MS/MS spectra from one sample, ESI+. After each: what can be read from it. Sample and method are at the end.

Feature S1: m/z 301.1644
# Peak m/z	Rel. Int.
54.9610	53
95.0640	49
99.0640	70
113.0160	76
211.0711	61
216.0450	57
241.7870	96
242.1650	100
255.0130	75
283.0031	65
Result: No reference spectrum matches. Formula: undetermined. tR 1.6 min.

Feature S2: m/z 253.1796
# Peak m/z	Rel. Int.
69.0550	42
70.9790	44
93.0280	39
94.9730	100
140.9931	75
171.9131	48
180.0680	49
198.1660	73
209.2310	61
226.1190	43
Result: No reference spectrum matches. Formula: undetermined. tR 1.6 min.

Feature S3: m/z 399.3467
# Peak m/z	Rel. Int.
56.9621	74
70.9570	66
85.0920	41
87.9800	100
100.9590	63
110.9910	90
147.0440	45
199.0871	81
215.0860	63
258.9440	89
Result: Best ion formula, uncertain: C24H47O4+. Some main peaks are unassigned, so the spectrum may be mixed. tR 1.6 min.

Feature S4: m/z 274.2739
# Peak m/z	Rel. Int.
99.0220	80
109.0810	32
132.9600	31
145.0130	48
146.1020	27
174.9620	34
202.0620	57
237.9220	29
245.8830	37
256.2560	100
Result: Best ion formula, uncertain: C16H36NO2+. tR 1.6 min.

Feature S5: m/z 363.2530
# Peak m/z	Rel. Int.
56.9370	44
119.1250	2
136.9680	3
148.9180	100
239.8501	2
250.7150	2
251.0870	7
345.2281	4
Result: Best ion formula, uncertain: C22H35O4+. Some main peaks are unassigned, so the spectrum may be mixed. tR 1.6 min.

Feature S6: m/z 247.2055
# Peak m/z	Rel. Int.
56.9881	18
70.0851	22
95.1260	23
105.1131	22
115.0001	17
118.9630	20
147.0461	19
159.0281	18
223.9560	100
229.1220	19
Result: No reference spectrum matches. Formula: undetermined. tR 1.6 min.

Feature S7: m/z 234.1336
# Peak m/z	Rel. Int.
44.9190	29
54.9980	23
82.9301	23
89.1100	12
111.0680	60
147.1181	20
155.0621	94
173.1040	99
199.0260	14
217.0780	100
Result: Best ion formula, uncertain: C10H20NO5+. Another ion of the same compound would help confirm this. Some main peaks are unassigned, so the spectrum may be mixed. tR 1.6 min.

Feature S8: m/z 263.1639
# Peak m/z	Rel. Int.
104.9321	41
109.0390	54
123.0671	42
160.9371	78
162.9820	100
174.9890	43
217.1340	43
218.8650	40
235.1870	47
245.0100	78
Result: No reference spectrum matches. Formula: undetermined. tR 1.6 min.

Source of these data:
Organism: Homo sapiens
Mass spectrometer: Orbitrap Eclipse
Material: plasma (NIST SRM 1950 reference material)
Method: MS/MS in quadrupole linear ion trap
Title: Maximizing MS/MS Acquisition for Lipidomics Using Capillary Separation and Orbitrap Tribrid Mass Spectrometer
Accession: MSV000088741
